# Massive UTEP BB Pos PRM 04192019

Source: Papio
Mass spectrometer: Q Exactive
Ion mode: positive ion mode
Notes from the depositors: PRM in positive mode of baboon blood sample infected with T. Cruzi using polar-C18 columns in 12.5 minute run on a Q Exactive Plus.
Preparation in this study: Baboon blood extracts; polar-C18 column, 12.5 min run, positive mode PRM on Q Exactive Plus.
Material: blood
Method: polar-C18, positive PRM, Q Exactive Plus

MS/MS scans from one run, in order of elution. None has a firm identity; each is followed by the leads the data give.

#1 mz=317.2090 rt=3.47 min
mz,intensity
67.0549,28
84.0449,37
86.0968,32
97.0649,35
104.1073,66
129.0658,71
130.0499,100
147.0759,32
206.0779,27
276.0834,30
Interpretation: Ion formula probably C15H29N2O5+. Estimated probability 0.66.
Fragment ions: 67.0549 C5H7+ | 84.0449 C4H6NO+ | 86.0968 C5H12N+ | 97.0649 C6H9O+ | 104.1073 C5H14NO+ | 129.0658 C5H9N2O2+ | 130.0499 C5H8NO3+ | 147.0759 C5H11N2O3+

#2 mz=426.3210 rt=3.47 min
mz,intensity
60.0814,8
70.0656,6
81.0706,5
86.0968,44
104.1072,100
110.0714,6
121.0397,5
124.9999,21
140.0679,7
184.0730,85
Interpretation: Fragments with one fitting formula: 104.1072 C5H14NO+, 86.0968 C5H12N+, 70.0656 C4H8N+, 60.0814 C3H10N+. Often a marker: 104.1072 (choline); isomers are possible.

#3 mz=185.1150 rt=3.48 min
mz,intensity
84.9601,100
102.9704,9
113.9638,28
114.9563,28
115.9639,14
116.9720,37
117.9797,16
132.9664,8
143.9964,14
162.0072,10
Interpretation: Reads as inorganic or metal-containing ion. This scan alone may not settle the call. Estimated probability 0.78.

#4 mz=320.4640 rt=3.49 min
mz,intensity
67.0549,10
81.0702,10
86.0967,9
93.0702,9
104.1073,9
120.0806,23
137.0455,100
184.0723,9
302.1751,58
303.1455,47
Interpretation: Fragments with one fitting formula: 104.1073 C5H14NO+, 93.0702 C7H9+, 86.0967 C5H12N+, 81.0702 C6H9+, 67.0549 C5H7+.

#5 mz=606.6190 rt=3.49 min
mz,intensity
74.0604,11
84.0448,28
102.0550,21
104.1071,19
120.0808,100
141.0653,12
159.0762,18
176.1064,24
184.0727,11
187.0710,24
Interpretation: Formula candidates: C40H80NO2+, score 0.39. Fragments with one fitting formula: 104.1071 C5H14NO+, 102.0550 C4H8NO2+, 84.0448 C4H6NO+, 74.0604 C3H8NO+. Often a marker: 104.1071 (choline), 84.0448 (glutamate or glutamine fragment); isomers are possible.

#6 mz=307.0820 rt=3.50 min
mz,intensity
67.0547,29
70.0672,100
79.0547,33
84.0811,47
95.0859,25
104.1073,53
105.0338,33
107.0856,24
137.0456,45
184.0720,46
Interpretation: Fragments with one fitting formula: 107.0856 C8H11+, 104.1073 C5H14NO+, 95.0859 C7H11+, 84.0811 C5H10N+, 79.0547 C6H7+, 67.0547 C5H7+. Often a marker: 104.1073 (choline), 84.0811 (lysine or pipecolate immonium); isomers are possible.

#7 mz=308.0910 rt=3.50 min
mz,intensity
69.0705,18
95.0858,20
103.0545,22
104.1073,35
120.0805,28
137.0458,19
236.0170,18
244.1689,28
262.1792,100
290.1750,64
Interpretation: Ion formula probably C17H11N5Na+. This scan alone may not settle the call.

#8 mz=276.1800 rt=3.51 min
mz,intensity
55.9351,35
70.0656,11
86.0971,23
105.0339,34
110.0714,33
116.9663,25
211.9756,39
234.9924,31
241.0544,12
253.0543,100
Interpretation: The ion is C13H26NO5+. This scan alone may not settle the call. Some main peaks are unassigned, so the spectrum may be mixed.

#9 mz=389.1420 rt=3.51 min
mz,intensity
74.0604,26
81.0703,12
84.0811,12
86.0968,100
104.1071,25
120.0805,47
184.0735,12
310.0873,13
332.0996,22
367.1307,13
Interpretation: Fragments with one fitting formula: 104.1071 C5H14NO+, 86.0968 C5H12N+, 84.0811 C5H10N+, 81.0703 C6H9+, 74.0604 C3H8NO+. Often a marker: 104.1071 (choline); isomers are possible.

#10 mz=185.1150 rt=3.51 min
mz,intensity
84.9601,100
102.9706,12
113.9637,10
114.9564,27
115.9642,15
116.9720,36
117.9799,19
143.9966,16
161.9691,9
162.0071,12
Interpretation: Reads as inorganic or metal-containing ion. This scan alone may not settle the call. Estimated probability 0.78.

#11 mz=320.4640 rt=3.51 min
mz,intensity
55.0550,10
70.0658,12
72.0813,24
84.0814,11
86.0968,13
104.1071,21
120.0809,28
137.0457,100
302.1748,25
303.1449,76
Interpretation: Fragments with one fitting formula: 120.0809 C8H10N+, 104.1071 C5H14NO+, 86.0968 C5H12N+, 84.0814 C5H10N+, 72.0813 C4H10N+, 70.0658 C4H8N+, 55.0550 C4H7+. Often a marker: 120.0809 (phenylalanine immonium), 104.1071 (choline); isomers are possible.

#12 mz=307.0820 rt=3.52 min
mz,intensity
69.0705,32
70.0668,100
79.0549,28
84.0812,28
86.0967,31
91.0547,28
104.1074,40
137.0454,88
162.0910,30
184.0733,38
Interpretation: Fragments with one fitting formula: 104.1074 C5H14NO+, 91.0547 C7H7+, 86.0967 C5H12N+, 84.0812 C5H10N+, 79.0549 C6H7+, 69.0705 C5H9+. Often a marker: 104.1074 (choline), 91.0547 (benzyl or tropylium), 84.0812 (lysine or pipecolate immonium); isomers are possible.

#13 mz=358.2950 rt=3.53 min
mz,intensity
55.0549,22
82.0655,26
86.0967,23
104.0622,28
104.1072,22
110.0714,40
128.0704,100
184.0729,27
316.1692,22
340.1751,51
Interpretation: Ion formula probably C20H40NO4+. This scan alone may not settle the call. Estimated probability 0.78.
Fragment ions: 55.0549 C4H7+ | 82.0655 C5H8N+ | 86.0967 C5H12N+ | 104.1072 C5H14NO+ | 128.0704 C6H10NO2+

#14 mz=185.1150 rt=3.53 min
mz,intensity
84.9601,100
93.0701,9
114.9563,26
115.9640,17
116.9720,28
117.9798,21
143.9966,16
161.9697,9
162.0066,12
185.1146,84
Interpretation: Reads as inorganic or metal-containing ion. This scan alone may not settle the call. Estimated probability 0.78.

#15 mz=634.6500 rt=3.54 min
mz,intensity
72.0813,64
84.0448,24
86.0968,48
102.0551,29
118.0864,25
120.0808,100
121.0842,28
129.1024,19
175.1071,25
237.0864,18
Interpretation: Formula candidates: C42H84NO2+, score 0.55. If C42H84NO2+: fragments: 120.0808 C8H10N+, 118.0864 C5H12NO2+, 102.0551 C4H8NO2+, 86.0968 C5H12N+, 84.0448 C4H6NO+, 72.0813 C4H10N+.

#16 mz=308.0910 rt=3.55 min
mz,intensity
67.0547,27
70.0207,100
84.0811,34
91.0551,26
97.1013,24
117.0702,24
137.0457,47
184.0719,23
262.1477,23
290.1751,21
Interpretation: Ion formula probably C17H11N5Na+. This scan alone may not settle the call.

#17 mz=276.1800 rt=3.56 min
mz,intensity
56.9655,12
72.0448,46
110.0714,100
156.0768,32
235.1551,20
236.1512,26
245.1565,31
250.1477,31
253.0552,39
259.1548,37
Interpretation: The ion is C13H26NO5+. This scan alone may not settle the call.

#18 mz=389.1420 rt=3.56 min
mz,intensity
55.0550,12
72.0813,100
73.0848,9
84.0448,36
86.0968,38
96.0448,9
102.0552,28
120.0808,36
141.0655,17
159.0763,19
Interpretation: Fragments with one fitting formula: 102.0552 C4H8NO2+, 86.0968 C5H12N+, 84.0448 C4H6NO+, 72.0813 C4H10N+, 55.0550 C4H7+. Often a marker: 84.0448 (glutamate or glutamine fragment); isomers are possible.

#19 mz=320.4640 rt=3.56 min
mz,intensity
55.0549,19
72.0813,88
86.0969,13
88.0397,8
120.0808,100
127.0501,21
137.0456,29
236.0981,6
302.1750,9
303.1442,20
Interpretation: Fragments with one fitting formula: 88.0397 C3H6NO2+, 86.0969 C5H12N+, 72.0813 C4H10N+, 55.0549 C4H7+.

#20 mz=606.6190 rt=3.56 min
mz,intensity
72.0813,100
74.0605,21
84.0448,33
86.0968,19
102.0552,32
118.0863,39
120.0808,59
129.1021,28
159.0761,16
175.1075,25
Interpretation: Formula candidates: C40H80NO2+, score 0.46. Fragments with one fitting formula: 118.0863 C5H12NO2+, 102.0552 C4H8NO2+, 86.0968 C5H12N+, 84.0448 C4H6NO+, 74.0605 C3H8NO+, 72.0813 C4H10N+. Often a marker: 86.0968 (leucine or isoleucine immonium), 84.0448 (glutamate or glutamine fragment); isomers are possible.

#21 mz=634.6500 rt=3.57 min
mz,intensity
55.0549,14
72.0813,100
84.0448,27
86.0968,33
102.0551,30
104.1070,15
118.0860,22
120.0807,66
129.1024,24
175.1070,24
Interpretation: Formula candidates: C42H84NO2+, score 0.64. If C42H84NO2+: main product ions: 120.0807 C8H10N+, 118.0860 C5H12NO2+, 104.1070 C5H14NO+, 102.0551 C4H8NO2+, 86.0968 C5H12N+, 84.0448 C4H6NO+, 72.0813 C4H10N+, 55.0549 C4H7+.

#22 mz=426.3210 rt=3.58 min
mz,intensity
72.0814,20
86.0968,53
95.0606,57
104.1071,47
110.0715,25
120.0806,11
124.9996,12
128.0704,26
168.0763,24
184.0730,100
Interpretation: Fragments with one fitting formula: 104.1071 C5H14NO+, 95.0606 C5H7N2+, 86.0968 C5H12N+, 72.0814 C4H10N+. Often a marker: 104.1071 (choline); isomers are possible.

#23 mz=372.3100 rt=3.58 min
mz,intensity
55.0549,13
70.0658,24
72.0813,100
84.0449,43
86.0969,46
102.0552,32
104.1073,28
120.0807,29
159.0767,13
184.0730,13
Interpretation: Ion formula probably C21H42NO4+. This spectrum alone may not be enough to confirm it. Estimated probability 0.58.
Fragment ions: 55.0549 C4H7+

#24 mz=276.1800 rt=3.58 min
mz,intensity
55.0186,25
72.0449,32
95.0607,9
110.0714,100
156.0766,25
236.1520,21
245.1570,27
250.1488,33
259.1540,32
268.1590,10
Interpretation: Ion C13H26NO5+, likely [M+H]+ of C13H25NO5; structure open. This scan alone may not settle the call. Estimated probability 0.85.
Fragment ions: 55.0186 C3H3O+ | 72.0449 C3H6NO+ | 259.1540 C13H23O5+ loss of NH3

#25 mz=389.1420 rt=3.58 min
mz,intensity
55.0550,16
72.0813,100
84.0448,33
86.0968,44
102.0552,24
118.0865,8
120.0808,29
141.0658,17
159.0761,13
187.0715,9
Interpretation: Fragments with one fitting formula: 118.0865 C5H12NO2+, 102.0552 C4H8NO2+, 86.0968 C5H12N+, 84.0448 C4H6NO+, 72.0813 C4H10N+, 55.0550 C4H7+. Often a marker: 84.0448 (glutamate or glutamine fragment); isomers are possible.

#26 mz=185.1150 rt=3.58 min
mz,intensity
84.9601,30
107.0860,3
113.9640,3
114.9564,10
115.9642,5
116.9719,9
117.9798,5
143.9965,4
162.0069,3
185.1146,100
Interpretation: Reads as inorganic or metal-containing ion. This scan alone may not settle the call. Estimated probability 0.78.

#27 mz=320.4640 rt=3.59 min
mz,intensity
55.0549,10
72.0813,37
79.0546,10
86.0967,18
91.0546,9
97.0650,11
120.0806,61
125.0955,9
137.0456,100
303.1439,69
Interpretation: Fragments with one fitting formula: 91.0546 C7H7+, 86.0967 C5H12N+, 79.0546 C6H7+, 72.0813 C4H10N+, 55.0549 C4H7+.

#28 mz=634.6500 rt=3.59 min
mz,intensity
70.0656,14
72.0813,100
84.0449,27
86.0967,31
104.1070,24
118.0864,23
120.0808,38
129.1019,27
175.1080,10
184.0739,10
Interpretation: Formula candidates: C42H84NO2+, score 0.34. Fragments with one fitting formula: 118.0864 C5H12NO2+, 104.1070 C5H14NO+, 86.0967 C5H12N+, 84.0449 C4H6NO+, 72.0813 C4H10N+, 70.0656 C4H8N+. Often a marker: 104.1070 (choline), 84.0449 (glutamate or glutamine fragment); isomers are possible.

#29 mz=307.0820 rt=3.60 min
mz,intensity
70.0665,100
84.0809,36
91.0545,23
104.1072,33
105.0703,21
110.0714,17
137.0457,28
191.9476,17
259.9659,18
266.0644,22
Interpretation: Fragments with one fitting formula: 105.0703 C8H9+, 104.1072 C5H14NO+, 91.0545 C7H7+, 84.0809 C5H10N+, 70.0665 C4H8N+. Often a marker: 104.1072 (choline), 91.0545 (benzyl or tropylium), 84.0809 (lysine or pipecolate immonium); isomers are possible.

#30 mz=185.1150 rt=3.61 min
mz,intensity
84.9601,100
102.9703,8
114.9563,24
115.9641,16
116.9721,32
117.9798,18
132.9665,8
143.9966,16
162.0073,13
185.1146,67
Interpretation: Reads as inorganic or metal-containing ion. This scan alone may not settle the call. Estimated probability 0.78.

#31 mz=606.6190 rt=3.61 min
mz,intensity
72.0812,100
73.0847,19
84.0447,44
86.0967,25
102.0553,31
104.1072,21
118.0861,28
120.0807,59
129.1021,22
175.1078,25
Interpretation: Formula candidates: C40H80NO2+, score 0.35. Fragments with one fitting formula: 118.0861 C5H12NO2+, 104.1072 C5H14NO+, 102.0553 C4H8NO2+, 86.0967 C5H12N+, 84.0447 C4H6NO+, 72.0812 C4H10N+. Often a marker: 104.1072 (choline), 84.0447 (glutamate or glutamine fragment); isomers are possible.

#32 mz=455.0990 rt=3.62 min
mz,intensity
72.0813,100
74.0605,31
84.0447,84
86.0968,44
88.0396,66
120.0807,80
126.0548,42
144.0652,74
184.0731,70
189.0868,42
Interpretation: Fragments with one fitting formula: 88.0396 C3H6NO2+, 86.0968 C5H12N+, 84.0447 C4H6NO+, 74.0605 C3H8NO+, 72.0813 C4H10N+. Often a marker: 84.0447 (glutamate or glutamine fragment); isomers are possible.

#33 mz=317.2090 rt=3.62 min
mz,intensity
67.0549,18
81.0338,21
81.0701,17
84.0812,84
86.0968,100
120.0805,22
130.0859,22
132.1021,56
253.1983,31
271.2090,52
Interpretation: Fragments with one fitting formula: 86.0968 C5H12N+, 84.0812 C5H10N+, 81.0701 C6H9+, 67.0549 C5H7+. Often a marker: 86.0968 (leucine or isoleucine immonium), 84.0812 (lysine or pipecolate immonium); isomers are possible.

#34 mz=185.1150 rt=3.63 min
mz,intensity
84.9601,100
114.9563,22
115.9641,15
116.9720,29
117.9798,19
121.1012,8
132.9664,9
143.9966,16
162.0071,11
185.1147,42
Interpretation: Reads as inorganic or metal-containing ion. This scan alone may not settle the call. Estimated probability 0.78.
